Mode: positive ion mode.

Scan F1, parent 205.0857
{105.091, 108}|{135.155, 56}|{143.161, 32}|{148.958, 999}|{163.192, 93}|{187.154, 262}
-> Tentative composition C12H13O3+. This scan alone may not settle the call. Much of the strong signal is not assigned to this ion. tR 366 s.

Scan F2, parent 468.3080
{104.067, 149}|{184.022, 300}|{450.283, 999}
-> The ion is C22H47NO7P+. This scan alone may not settle the call. Much of the strong signal is not assigned to this ion. tR 370 s.

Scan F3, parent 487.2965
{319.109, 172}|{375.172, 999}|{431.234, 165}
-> Tentatively CC(C)(C)c1cc2c(c(C(C)(C)C)c1)OP(=O)(O)Oc1c(cc(C(C)(C)C)cc1C(C)(C)C)C2 (C29H43O4P, [M+H]+). Class: Organic phosphoric acids and derivatives. tR 342 s.
Peak formulas, by exact mass: 431.234 = C25H36O4P+ loss of C4H8; 375.172 = C21H28O4P+; 319.109 = C17H20O4P+
Candidates for C29H43O4P [M+H]+, with the chance of each: CC(C)(C)c1cc2c(c(C(C)(C)C)c1)OP(=O)(O)Oc1c(cc(C(C)(C)C)cc1C(C)(C)C)C2 0.53; CC(C)(C)c1ccc2c(C(C)(C)C)c1Cc1c(C(C)(C)C)ccc(c1C(C)(C)C)OP(=O)(O)O2 0.04; COP1(=O)Oc2c(cc(C(C)(C)C)cc2C(C)(C)C)-c2cc(C(C)(C)C)cc(C(C)(C)C)c2O1 0.04; CC(C)(C)c1cc2c(c(C(C)(C)C)c1)Cc1c(cc(C(C)(C)C)cc1C(C)(C)C)OP(=O)(O)O2 0.04; none of these 0.35

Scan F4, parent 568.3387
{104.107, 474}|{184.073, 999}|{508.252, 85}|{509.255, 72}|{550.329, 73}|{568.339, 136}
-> Tentatively the lipid LPC 22:6 (C30H50NO7P, [M+H]+). tR 400 s.
Peak formulas, by exact mass: 568.339 = C30H51NO7P+ precursor; 550.329 = C30H49NO6P+ loss of H2O; 184.073 = C5H15NO4P+; 104.107 = C5H14NO+

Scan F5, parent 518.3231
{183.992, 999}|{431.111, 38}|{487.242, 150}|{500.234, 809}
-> Tentative composition C26H49NO7P+. tR 351 s.
Peak formulas, by exact mass: 183.992 = C7H5O4P+•

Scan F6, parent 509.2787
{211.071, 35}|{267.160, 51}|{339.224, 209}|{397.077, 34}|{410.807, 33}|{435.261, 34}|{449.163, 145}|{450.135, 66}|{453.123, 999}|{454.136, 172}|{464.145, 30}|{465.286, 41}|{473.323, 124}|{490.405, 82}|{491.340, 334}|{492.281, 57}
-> Tentative composition C29H43NaO4P+. Another ion of the same compound would help confirm this. tR 337 s.

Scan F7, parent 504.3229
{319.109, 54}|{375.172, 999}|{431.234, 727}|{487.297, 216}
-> Tentative composition C29H47NO4P+. tR 360 s.
Peak formulas, by exact mass: 487.297 = C29H44O4P+ loss of NH3; 431.234 = C25H36O4P+ loss of C4H11N; 375.172 = C21H28O4P+; 319.109 = C17H20O4P+
Candidates for C29H43O4P [M+NH4]+, with the chance of each: CC(C)(C)c1cc2c(c(C(C)(C)C)c1)OP(=O)(O)Oc1c(cc(C(C)(C)C)cc1C(C)(C)C)C2 0.47; none of these 0.53

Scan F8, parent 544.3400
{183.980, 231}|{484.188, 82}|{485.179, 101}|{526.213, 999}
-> The ion is C28H51NO7P+. This scan alone may not settle the call. Much of the strong signal is not assigned to this ion. tR 410 s.

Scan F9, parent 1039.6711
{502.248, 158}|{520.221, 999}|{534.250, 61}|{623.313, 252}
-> Tentative composition C52H101N2O14P2+. This scan alone may not settle the call. Much of the strong signal is not assigned to this ion. tR 410 s.

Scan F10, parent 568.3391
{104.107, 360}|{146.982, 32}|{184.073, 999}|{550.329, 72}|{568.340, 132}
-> Likely the lipid LPC 22:6 (C30H50NO7P, [M+H]+). tR 389 s.
Peak formulas, by exact mass: 568.340 = C30H51NO7P+ precursor; 550.329 = C30H49NO6P+ loss of H2O; 184.073 = C5H15NO4P+; 104.107 = C5H14NO+

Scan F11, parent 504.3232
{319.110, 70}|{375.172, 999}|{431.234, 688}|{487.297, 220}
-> Tentative composition C29H47NO4P+. tR 352 s.
Peak formulas, by exact mass: 487.297 = C29H44O4P+ loss of NH3; 431.234 = C25H36O4P+ loss of C4H11N; 375.172 = C21H28O4P+; 319.110 = C17H20O4P+
Candidates for C29H43O4P [M+NH4]+, with the chance of each: CC(C)(C)c1cc2c(c(C(C)(C)C)c1)OP(=O)(O)Oc1c(cc(C(C)(C)C)cc1C(C)(C)C)C2 0.47; none of these 0.53

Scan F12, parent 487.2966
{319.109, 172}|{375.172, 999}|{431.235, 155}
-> Tentatively CC(C)(C)c1cc2c(c(C(C)(C)C)c1)OP(=O)(O)Oc1c(cc(C(C)(C)C)cc1C(C)(C)C)C2 (C29H43O4P, [M+H]+). Class: Organic phosphoric acids and derivatives. tR 352 s.
Peak formulas, by exact mass: 431.235 = C25H36O4P+ loss of C4H8; 375.172 = C21H28O4P+; 319.109 = C17H20O4P+
Candidates for C29H43O4P [M+H]+, with the chance of each: CC(C)(C)c1cc2c(c(C(C)(C)C)c1)OP(=O)(O)Oc1c(cc(C(C)(C)C)cc1C(C)(C)C)C2 0.54; CC(C)(C)c1ccc2c(C(C)(C)C)c1Cc1c(C(C)(C)C)ccc(c1C(C)(C)C)OP(=O)(O)O2 0.04; COP1(=O)Oc2c(cc(C(C)(C)C)cc2C(C)(C)C)-c2cc(C(C)(C)C)cc(C(C)(C)C)c2O1 0.04; CC(C)(C)c1cc2c(c(C(C)(C)C)c1)Cc1c(cc(C(C)(C)C)cc1C(C)(C)C)OP(=O)(O)O2 0.04; none of these 0.34

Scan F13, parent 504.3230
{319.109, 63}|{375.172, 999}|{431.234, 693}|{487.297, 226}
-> Tentative composition C29H47NO4P+. tR 341 s.
Peak formulas, by exact mass: 487.297 = C29H44O4P+ loss of NH3; 431.234 = C25H36O4P+ loss of C4H11N; 375.172 = C21H28O4P+; 319.109 = C17H20O4P+
Candidates for C29H43O4P [M+NH4]+, with the chance of each: CC(C)(C)c1cc2c(c(C(C)(C)C)c1)OP(=O)(O)Oc1c(cc(C(C)(C)C)cc1C(C)(C)C)C2 0.47; none of these 0.53

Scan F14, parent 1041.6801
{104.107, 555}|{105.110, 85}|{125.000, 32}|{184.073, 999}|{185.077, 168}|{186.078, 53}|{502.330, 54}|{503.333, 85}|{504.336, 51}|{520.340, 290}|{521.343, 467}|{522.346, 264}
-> Tentative composition C52H101N2O14P2+. The selected precursor is its M+2 isotope peak. tR 412 s.

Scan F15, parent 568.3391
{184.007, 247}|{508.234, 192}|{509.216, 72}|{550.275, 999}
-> Tentative composition C30H51NO7P+. Much of the strong signal is not assigned to this ion. tR 389 s.

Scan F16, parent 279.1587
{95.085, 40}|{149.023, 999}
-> Tentatively Dibutyl phthalate, CCCCOC(=O)c1ccccc1C(=O)OCCCC or a related isomer (C16H22O4, [M+H]+). tR 373 s.
Peak formulas, by exact mass: 149.023 = C8H5O3+; 95.085 = C7H11+
Candidates for C16H22O4 [M+H]+, with the chance of each: Dibutyl phthalate, CCCCOC(=O)c1ccccc1C(=O)OCCCC 0.52; Diisobutyl phthalate, CC(C)COC(=O)c1ccccc1C(=O)OCC(C)C 0.07; MEHP, CCCCC(CC)COC(=O)c1ccccc1C(=O)O 0.05; none of these 0.36

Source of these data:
Sample origin: Homo sapiens
Instrument: LTQ Velos ETD
Sample: clinical group: undiagnosed disease network participant (proband or relative); method: LC-MS/MS lipidomics positive mode; material: blood plasma
Dataset: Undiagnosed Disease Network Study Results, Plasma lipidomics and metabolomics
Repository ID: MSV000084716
